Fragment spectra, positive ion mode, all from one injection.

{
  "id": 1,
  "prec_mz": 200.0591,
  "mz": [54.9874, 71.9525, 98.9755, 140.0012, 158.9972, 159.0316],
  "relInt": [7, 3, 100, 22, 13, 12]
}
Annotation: Reads as calcium adduct ion (CaC7H14NO3+). Estimated probability 0.58. Retention 1.2 min.

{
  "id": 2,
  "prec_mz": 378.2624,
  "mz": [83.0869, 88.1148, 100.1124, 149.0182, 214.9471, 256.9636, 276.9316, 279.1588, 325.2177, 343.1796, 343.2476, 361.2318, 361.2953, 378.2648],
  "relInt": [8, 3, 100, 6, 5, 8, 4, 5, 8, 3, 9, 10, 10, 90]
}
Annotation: Tentative composition C22H36NO4+. A better scan would help confirm this. Estimated probability 0.71. Retention 1.3 min.
Fragment ions: m/z 378.2648 precursor; m/z 325.2177 C22H29O2+ (loss of 2 H2O + NH3); m/z 279.1588 C16H23O4+ (loss of C6H13N); m/z 100.1124 C6H14N+

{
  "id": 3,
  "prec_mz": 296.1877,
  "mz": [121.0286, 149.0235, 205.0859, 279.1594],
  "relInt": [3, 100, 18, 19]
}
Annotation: Tentatively Dibutyl phthalate, CCCCOC(=O)c1ccccc1C(=O)OCCCC or a related isomer (C16H22O4, [M+NH4]+). Likely class: Benzene and substituted derivatives. Estimated probability 0.53. Retention 1.8 min.
Chance of each structure for C16H22O4 [M+NH4]+: Dibutyl phthalate, CCCCOC(=O)c1ccccc1C(=O)OCCCC, p=0.53; Diisobutyl phthalate, CC(C)COC(=O)c1ccccc1C(=O)OCC(C)C, p=0.03; something else, p=0.44
Fragment ions: m/z 279.1594 C16H23O4+ (loss of NH3); m/z 149.0235 C8H5O3+

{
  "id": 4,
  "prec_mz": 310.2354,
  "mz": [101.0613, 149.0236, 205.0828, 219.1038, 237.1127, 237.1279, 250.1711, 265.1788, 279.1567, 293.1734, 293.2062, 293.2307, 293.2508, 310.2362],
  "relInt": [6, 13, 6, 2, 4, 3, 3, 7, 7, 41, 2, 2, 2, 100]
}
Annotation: The ion is C16H33NNaO3+. This ion alone may not settle the call. Retention 1.9 min.

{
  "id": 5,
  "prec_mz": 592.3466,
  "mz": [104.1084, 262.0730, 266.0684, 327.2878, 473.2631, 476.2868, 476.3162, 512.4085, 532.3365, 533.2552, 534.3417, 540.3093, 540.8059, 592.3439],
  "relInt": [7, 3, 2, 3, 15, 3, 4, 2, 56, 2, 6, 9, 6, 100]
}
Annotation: Ranked ion formulas (unconfirmed): C30H51NNaO9+ 0.14. Retention 1.9 min.

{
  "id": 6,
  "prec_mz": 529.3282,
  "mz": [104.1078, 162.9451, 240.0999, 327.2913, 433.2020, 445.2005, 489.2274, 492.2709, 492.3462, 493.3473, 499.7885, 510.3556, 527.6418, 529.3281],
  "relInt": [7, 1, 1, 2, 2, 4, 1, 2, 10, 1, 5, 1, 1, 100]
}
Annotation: Small ions: 104.1078 C5H14NO+. Possible markers: 104.1078 (choline). Retention 2.0 min.

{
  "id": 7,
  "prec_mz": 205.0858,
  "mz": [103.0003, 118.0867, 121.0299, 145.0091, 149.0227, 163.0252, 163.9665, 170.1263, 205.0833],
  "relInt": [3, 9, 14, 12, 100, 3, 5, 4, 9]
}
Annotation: [M+H-H2O]+ of C12H14O4, probably Monobutyl phthalate, CCCCOC(=O)c1ccccc1C(=O)O. Likely class: Benzene and substituted derivatives. A better scan would help confirm this. Estimated probability 0.74. Retention 2.2 min.
Chance of each structure for C12H14O4 [M+H-H2O]+: Monobutyl phthalate, CCCCOC(=O)c1ccccc1C(=O)O, p=0.74; something else, p=0.26
Fragment ions: m/z 149.0227 C8H5O3+ (loss of C4H8)

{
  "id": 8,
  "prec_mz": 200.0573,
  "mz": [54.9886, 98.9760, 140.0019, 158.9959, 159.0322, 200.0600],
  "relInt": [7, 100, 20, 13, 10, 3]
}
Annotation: Reads as calcium adduct ion (CaC7H14NO3+). Estimated probability 0.58. Retention 2.2 min.

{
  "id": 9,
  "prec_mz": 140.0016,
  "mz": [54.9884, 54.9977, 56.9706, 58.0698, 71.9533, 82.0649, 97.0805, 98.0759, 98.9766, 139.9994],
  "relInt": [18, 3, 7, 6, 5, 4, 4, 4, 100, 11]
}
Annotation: Reads as inorganic or metal-containing ion. Estimated probability 0.80. Retention 2.3 min.

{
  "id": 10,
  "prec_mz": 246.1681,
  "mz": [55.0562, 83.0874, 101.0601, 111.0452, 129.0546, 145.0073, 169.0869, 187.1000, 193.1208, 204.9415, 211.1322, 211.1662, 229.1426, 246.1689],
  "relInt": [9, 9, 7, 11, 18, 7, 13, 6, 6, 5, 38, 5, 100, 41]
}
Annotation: Losses from the precursor: NH3 to 229.1426, H2O + NH3 to 211.1322. Ranked ion formulas (unconfirmed): C12H24NO4+ 0.72. Assuming C12H24NO4+: fragments: 229.1426 C12H21O4+, 211.1322 C12H19O3+, 193.1208 C12H17O2+, 169.0869 C9H13O3+, 129.0546 C6H9O3+, 111.0452 C6H7O2+, 101.0601 C5H9O2+. Retention 2.3 min.

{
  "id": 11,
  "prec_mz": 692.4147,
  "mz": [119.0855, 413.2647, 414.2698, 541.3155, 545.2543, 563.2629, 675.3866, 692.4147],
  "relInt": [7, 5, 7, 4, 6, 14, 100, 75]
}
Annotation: Losses from the precursor: NH3 to 675.3866. Small ions: 119.0855 C9H11+. Ranked ion formulas (unconfirmed): C36H58N3O10+ 0.11. Retention 2.6 min.

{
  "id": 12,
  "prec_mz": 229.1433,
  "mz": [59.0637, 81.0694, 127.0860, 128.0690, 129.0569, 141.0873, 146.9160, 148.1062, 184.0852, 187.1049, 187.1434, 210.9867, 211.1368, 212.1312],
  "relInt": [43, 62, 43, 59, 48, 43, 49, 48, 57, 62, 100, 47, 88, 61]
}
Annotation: Losses from the precursor: C2H7N to 184.0852. Retention 2.7 min.

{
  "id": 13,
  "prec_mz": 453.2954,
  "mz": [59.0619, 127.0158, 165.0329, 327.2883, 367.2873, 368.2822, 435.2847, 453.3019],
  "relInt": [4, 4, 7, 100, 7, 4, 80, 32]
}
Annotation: Likely formula C22H45O7P ([M+H]+, ion C22H46O7P+). Estimated probability 0.82. Retention 3.2 min.
Chance of each structure for C22H45O7P [M+H]+: CCCCCCCCCCCCCCCCC(=O)OCC(O)COP(=O)(OC)OC (in silico), p=0.15; something else, p=0.85
Fragment ions: m/z 453.3019 precursor; m/z 435.2847 C22H44O6P+ (loss of H2O); m/z 327.2883 C20H39O3+; m/z 127.0158 C2H8O4P+

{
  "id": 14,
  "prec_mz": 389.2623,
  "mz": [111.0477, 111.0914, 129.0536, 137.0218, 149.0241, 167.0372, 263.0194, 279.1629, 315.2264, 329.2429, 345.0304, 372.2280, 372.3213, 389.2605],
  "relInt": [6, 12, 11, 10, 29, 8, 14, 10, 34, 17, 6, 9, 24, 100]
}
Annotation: Losses from the precursor: C2H4O2 to 329.2429. Small ions: 111.0914 C6H11N2+. Retention 3.3 min.

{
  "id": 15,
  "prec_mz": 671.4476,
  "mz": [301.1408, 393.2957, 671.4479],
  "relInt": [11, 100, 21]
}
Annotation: Tentative composition C38H64NaO8+. Estimated probability 0.69. Retention 3.5 min.
Fragment ions: m/z 671.4479 precursor; m/z 393.2957 C22H42NaO4+; m/z 301.1408 C16H22NaO4+

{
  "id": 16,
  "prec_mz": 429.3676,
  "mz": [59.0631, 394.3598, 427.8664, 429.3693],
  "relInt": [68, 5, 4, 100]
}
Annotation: The ion is C24H49N2O4+. This ion alone may not settle the call. Retention 3.5 min.

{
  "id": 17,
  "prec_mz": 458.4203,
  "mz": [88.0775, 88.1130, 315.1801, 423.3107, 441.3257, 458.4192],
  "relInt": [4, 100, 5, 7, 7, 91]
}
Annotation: Small ions: 88.1130 C5H14N+. Ranked ion formulas (unconfirmed): C27H56NO4+ 0.35. Retention 3.5 min.

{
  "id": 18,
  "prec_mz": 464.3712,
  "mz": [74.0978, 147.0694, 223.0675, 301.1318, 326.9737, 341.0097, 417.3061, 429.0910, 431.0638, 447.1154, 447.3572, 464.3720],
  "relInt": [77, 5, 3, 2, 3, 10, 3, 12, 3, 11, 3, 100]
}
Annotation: Tentative composition C28H50NO4+. A better scan would help confirm this. Retention 3.6 min.

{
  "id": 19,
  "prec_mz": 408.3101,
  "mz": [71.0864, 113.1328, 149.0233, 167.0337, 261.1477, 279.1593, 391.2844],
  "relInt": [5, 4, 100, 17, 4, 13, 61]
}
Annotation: Likely formula C24H38O4 ([M+NH4]+, ion C24H42NO4+). Likely class: Benzene and substituted derivatives. Estimated probability 0.87. Retention 3.9 min.
Chance of each structure for C24H38O4 [M+NH4]+: Bis(2-ethylhexyl) terephthalate, CCCCC(CC)COC(=O)c1ccc(C(=O)OCC(CC)CCCC)cc1, p=0.30; bis(2-ethylhexyl) benzene-1,3-dicarboxylate, CCCCC(CC)COC(=O)c1cccc(C(=O)OCC(CC)CCCC)c1, p=0.09; dioctyl benzene-1,4-dicarboxylate, CCCCCCCCOC(=O)c1ccc(C(=O)OCCCCCCCC)cc1, p=0.06; bis(6-methylheptyl) benzene-1,3-dicarboxylate, CC(C)CCCCCOC(=O)c1cccc(C(=O)OCCCCCC(C)C)c1, p=0.04; dioctyl benzene-1,3-dicarboxylate, CCCCCCCCOC(=O)c1cccc(C(=O)OCCCCCCCC)c1, p=0.04; something else, p=0.47
Fragment ions: m/z 391.2844 C24H39O4+ (loss of NH3); m/z 279.1593 C16H23O4+; m/z 167.0337 C8H7O4+; m/z 149.0233 C8H5O3+; m/z 71.0864 C5H11+

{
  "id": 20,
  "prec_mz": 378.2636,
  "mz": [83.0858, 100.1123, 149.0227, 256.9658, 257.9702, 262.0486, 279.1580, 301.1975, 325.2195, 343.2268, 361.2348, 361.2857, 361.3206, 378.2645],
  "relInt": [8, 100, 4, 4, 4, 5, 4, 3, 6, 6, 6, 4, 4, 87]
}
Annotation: Tentative composition C22H36NO4+. A better scan would help confirm this. Estimated probability 0.75. Retention 4.1 min.
Fragment ions: m/z 378.2645 precursor; m/z 361.2348 C22H33O4+ (loss of NH3); m/z 343.2268 C22H31O3+ (loss of H2O + NH3); m/z 279.1580 C16H23O4+ (loss of C6H13N); m/z 149.0227 C8H5O3+; m/z 100.1123 C6H14N+; m/z 83.0858 C6H11+

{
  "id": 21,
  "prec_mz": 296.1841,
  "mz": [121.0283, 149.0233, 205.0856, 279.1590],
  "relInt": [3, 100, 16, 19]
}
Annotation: Tentatively Dibutyl phthalate, CCCCOC(=O)c1ccccc1C(=O)OCCCC or a related isomer (C16H22O4, [M+NH4]+). Likely class: Benzene and substituted derivatives. Estimated probability 0.53. Retention 4.2 min.
Chance of each structure for C16H22O4 [M+NH4]+: Dibutyl phthalate, CCCCOC(=O)c1ccccc1C(=O)OCCCC, p=0.53; Diisobutyl phthalate, CC(C)COC(=O)c1ccccc1C(=O)OCC(C)C, p=0.03; something else, p=0.44
Fragment ions: m/z 279.1590 C16H23O4+ (loss of NH3); m/z 149.0233 C8H5O3+

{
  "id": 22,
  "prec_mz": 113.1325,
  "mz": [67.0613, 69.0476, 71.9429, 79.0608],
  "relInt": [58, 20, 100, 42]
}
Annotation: Tentative composition C8H17+. Retention 4.2 min.

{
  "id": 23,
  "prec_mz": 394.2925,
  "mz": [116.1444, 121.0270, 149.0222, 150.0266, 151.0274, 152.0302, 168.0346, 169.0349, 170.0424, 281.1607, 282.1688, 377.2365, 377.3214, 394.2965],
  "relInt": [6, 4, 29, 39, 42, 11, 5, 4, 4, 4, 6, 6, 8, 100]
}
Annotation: Small ions: 116.1444 C7H18N+. Retention 4.3 min.

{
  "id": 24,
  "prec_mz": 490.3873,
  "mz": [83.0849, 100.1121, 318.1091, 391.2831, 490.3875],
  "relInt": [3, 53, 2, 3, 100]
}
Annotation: Likely formula C30H51NO4 ([M+H]+, ion C30H52NO4+). Estimated probability 0.86. Retention 4.3 min.
Fragment ions: m/z 490.3875 precursor; m/z 391.2831 C24H39O4+ (loss of C6H13N); m/z 100.1121 C6H14N+; m/z 83.0849 C6H11+

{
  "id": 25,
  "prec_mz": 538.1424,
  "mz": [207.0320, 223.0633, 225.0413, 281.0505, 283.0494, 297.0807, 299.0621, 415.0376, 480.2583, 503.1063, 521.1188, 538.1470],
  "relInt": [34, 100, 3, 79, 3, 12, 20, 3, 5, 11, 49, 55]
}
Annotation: Losses from the precursor: NH3 to 521.1188, H2O + NH3 to 503.1063. Retention 4.4 min.

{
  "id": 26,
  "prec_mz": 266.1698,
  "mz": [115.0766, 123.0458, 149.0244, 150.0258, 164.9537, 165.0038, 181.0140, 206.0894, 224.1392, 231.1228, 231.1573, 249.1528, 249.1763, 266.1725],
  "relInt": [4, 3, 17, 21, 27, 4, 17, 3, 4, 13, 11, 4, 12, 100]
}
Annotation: No confident match or formula. Retention 5.3 min.

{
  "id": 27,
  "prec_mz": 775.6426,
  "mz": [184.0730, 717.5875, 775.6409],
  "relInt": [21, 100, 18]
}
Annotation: Tentative composition C42H88N4O6P+. This ion alone may not settle the call. Estimated probability 0.60. Retention 6.2 min.
Fragment ions: m/z 775.6409 precursor; m/z 717.5875 C40H82N2O6P+ (loss of C2H6N2)

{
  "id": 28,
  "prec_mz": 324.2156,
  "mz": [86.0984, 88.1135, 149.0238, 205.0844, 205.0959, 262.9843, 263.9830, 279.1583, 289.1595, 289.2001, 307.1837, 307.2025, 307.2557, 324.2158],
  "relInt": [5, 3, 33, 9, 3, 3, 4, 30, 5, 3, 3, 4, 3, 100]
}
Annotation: Losses from the precursor: C2H7N to 279.1583. Ranked ion formulas (unconfirmed): C18H30NO4+ 0.24. Retention 6.3 min.

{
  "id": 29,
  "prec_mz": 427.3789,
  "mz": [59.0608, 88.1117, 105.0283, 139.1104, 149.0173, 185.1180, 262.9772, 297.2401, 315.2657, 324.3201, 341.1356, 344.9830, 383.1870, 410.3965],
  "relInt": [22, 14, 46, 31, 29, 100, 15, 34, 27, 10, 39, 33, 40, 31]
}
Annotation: Small ions: 88.1117 C5H14N+, 59.0608 C2H7N2+. Retention 6.4 min.

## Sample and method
Organism or sample type: Mus musculus
Strain: C57BL/6
Material: lipid standards
Run type: standard
Project: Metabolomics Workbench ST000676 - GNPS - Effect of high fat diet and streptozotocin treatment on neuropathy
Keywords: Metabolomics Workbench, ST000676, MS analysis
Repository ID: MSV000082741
